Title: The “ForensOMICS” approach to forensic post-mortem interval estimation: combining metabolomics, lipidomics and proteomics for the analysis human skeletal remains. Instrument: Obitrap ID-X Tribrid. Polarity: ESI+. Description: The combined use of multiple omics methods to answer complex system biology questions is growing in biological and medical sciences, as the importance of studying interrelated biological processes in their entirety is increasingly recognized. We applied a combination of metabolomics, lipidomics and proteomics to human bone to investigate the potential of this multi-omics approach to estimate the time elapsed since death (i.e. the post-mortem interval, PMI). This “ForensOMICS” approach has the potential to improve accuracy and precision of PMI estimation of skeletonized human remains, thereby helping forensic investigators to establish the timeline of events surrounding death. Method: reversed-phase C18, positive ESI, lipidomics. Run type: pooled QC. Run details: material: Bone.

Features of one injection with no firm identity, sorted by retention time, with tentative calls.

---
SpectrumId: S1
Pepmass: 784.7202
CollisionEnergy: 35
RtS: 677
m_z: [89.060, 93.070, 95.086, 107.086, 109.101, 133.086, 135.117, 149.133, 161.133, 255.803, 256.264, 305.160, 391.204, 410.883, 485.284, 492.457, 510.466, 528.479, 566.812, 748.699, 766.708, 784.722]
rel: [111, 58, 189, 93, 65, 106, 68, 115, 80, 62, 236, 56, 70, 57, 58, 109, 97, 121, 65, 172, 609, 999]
Tentatively the lipid Cer 51:5;O3 (C51H93NO4, [M+H]+). The spectrum may be mixed.
Assigned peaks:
- 784.722 C51H94NO4+ (precursor)
- 766.708 C51H92NO3+ (loss of H2O)
- 748.699 C51H90NO2+ (loss of 2 H2O)
- 528.479 C35H62NO2+
- 510.466 C35H60NO+
- 256.264 C16H34NO+
- 161.133 C12H17+
- 149.133 C11H17+
- 135.117 C10H15+
- 109.101 C8H13+
- 107.086 C8H11+
- 95.086 C7H11+
- 93.070 C7H9+

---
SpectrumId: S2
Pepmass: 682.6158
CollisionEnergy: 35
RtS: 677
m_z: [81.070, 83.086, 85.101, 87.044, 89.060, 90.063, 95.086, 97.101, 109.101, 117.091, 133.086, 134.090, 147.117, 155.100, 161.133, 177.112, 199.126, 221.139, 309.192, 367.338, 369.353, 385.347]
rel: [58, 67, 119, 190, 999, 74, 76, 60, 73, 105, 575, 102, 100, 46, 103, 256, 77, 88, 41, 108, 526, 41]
Likely the lipid CE 18:2;O (C45H76O3, [M+NH4]+). The spectrum may be mixed.
Assigned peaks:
- 385.347 C27H45O+
- 369.353 C27H45+
- 161.133 C12H17+
- 147.117 C11H15+
- 117.091 C6H13O2+
- 109.101 C8H13+
- 97.101 C7H13+
- 95.086 C7H11+
- 87.044 C4H7O2+
- 85.101 C6H13+
- 83.086 C6H11+
- 81.070 C6H9+

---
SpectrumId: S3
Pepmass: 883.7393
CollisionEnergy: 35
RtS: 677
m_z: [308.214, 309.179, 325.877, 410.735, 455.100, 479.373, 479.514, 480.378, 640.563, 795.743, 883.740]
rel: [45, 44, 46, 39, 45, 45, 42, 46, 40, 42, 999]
Best ion formula, uncertain: C54H100NaO7+.
Assigned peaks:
- 883.740 C54H100NaO7+ (precursor)
- 795.743 C50H99O6+ (loss of C4HNaO)
- 308.214 C22H28O+•

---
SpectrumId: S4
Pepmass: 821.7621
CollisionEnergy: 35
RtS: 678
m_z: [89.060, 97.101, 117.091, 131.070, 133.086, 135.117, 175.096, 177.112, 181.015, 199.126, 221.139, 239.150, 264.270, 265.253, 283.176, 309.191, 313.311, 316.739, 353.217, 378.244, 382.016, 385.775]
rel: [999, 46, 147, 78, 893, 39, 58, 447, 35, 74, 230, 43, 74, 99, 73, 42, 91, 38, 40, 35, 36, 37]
Best ion formula, uncertain: C52H101O6+.
Assigned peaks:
- 313.311 C20H41O2+
- 265.253 C18H33O+
- 239.150 C10H23O6+
- 175.096 C8H15O4+
- 131.070 C6H11O3+
- 117.091 C6H13O2+
- 97.101 C7H13+

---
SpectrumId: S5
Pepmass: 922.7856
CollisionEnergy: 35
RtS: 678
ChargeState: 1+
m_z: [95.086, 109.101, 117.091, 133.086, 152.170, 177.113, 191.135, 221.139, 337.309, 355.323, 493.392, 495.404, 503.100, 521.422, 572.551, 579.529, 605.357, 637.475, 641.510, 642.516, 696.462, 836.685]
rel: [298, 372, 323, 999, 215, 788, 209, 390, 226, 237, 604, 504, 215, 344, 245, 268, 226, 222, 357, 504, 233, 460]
Best ion formula, uncertain: C59H104NO6+.
Assigned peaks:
- 836.685 C54H92O6+•
- 572.551 C39H72O2+•
- 521.422 C32H57O5+
- 495.404 C30H55O5+
- 493.392 C33H51NO2+•
- 355.323 C25H41N+•
- 337.309 C22H41O2+
- 117.091 C6H13O2+
- 109.101 C8H13+
- 95.086 C7H11+

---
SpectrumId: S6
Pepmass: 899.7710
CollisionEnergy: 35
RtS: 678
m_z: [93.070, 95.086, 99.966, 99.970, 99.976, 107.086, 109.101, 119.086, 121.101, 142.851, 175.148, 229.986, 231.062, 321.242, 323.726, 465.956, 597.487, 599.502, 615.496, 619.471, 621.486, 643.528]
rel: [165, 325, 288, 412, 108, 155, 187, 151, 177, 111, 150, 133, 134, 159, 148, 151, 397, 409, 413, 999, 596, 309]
Best ion formula, uncertain: C57H103O7+. Another ion of the same compound would help confirm this. The spectrum may be mixed.

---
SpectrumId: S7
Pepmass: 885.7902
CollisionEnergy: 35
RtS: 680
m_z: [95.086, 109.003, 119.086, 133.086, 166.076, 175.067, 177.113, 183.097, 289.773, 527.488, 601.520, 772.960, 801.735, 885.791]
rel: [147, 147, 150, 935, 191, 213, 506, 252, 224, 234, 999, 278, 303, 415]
Best ion formula, uncertain: C57H105O6+. The spectrum may be mixed.
Assigned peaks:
- 885.791 C57H105O6+ (precursor)
- 801.735 C52H97O5+ (loss of C5H8O)
- 601.520 C39H69O4+
- 119.086 C9H11+
- 95.086 C7H11+

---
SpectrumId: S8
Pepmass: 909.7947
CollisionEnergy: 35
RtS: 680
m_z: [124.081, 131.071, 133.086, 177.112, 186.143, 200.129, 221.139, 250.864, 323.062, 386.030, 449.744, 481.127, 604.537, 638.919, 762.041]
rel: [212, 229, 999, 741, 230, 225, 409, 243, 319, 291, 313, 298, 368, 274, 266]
Best ion formula, uncertain: C59H105O6+. This scan alone may not settle the call. The spectrum may be mixed.

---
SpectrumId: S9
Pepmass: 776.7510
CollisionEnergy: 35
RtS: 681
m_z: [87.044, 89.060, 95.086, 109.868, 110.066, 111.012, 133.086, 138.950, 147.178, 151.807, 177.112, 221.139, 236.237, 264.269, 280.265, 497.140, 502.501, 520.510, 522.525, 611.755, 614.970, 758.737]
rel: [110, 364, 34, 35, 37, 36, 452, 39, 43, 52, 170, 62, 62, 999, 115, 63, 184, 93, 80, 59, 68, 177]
[M+H]+ of C50H97NO4; a weak lead is CCCCCCCCCCCCCC=CC(O)C(COC(=O)CCCCCCCCCCCCCCC)NC(=O)CCCCCCCCCCCCCCC or something close to it.
Ranked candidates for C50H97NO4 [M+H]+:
- CCCCCCCCCCCCCC=CC(O)C(COC(=O)CCCCCCCCCCCCCCC)NC(=O)CCCCCCCCCCCCCCC: 0.52
- CCCCCCCCCCCCCC=CC(O)C(CO)N(C(=O)CCCCCCCCCCCCCCC)C(=O)CCCCCCCCCCCCCCC: 0.04
- not listed: 0.44
Assigned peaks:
- 758.737 C50H96NO3+ (loss of H2O)
- 522.525 C34H68NO2+
- 520.510 C34H66NO2+
- 502.501 C34H64NO+
- 280.265 C18H34NO+
- 264.269 C18H34N+
- 236.237 C16H30N+
- 87.044 C4H7O2+

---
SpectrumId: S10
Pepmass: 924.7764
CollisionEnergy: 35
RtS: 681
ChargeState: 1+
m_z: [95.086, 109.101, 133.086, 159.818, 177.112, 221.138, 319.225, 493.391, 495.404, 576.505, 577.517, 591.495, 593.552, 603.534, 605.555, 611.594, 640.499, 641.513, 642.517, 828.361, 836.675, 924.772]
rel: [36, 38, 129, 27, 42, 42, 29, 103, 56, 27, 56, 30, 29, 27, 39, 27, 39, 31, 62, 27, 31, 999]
Best ion formula, uncertain: C57H104NaO7+. The spectrum may be mixed.

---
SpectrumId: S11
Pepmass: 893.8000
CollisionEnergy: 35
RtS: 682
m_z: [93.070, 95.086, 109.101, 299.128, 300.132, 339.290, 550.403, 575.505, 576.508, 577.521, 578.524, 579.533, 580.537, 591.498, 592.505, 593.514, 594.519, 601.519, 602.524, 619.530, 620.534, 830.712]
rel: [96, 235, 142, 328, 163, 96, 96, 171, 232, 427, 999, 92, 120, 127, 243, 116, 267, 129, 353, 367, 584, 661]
The ion is C55H106NO7+. The selected precursor is its M+1 isotope peak.

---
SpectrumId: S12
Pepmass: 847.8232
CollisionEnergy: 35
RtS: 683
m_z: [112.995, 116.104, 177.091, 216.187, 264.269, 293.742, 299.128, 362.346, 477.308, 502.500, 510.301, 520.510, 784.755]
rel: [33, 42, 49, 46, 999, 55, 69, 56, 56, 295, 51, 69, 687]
Best ion formula, uncertain: C54H107N2O4+. The spectrum may be mixed.
Ranked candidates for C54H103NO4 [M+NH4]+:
- CCCCCCCCC=CCCCCCCCCCC(=O)OCC(NC(=O)CCCCCCCCCCCCCCC)C(O)C=CCCCCCCCCCCCCC (in silico): 0.18
- not listed: 0.82
Assigned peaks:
- 784.755 C52H98NO3+ (loss of C2H9NO)
- 520.510 C34H66NO2+
- 502.500 C34H64NO+
- 264.269 C18H34N+
- 177.091 C11H13O2+

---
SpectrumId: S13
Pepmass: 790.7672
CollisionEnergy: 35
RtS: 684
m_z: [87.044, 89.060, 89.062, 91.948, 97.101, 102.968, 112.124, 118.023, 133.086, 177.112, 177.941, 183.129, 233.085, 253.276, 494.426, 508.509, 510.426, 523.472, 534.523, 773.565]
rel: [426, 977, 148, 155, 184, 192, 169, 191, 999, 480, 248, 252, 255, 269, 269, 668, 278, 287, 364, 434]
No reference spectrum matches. Formula: undetermined. Fragments with one fitting formula: 97.101 C7H13+, 89.060 C4H9O2+, 87.044 C4H7O2+. The spectrum may be mixed.

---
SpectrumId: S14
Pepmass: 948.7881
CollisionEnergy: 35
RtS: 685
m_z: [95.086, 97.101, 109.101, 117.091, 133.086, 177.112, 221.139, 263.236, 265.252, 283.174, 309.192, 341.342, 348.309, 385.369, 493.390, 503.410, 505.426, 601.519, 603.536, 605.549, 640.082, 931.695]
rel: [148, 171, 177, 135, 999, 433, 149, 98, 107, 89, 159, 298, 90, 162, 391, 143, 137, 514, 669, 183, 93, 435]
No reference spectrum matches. Formula: undetermined. Fragments with one fitting formula: 117.091 C6H13O2+, 109.101 C8H13+, 97.101 C7H13+, 95.086 C7H11+. The spectrum may be mixed.

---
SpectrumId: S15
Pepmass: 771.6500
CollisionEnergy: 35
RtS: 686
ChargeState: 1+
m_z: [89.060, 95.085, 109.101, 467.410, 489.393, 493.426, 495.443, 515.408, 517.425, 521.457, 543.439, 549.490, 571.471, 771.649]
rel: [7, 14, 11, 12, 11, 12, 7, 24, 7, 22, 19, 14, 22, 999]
Likely formula C47H88O6 ([M+Na]+, ion C47H88NaO6+).
Assigned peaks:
- 771.649 C47H88NaO6+ (precursor)
- 571.471 C35H64NaO4+
- 549.490 C35H65O4+
- 543.439 C33H60NaO4+
- 521.457 C33H61O4+
- 515.408 C31H56NaO4+
- 493.426 C31H57O4+
- 467.410 C29H55O4+
- 109.101 C8H13+
- 95.085 C7H11+
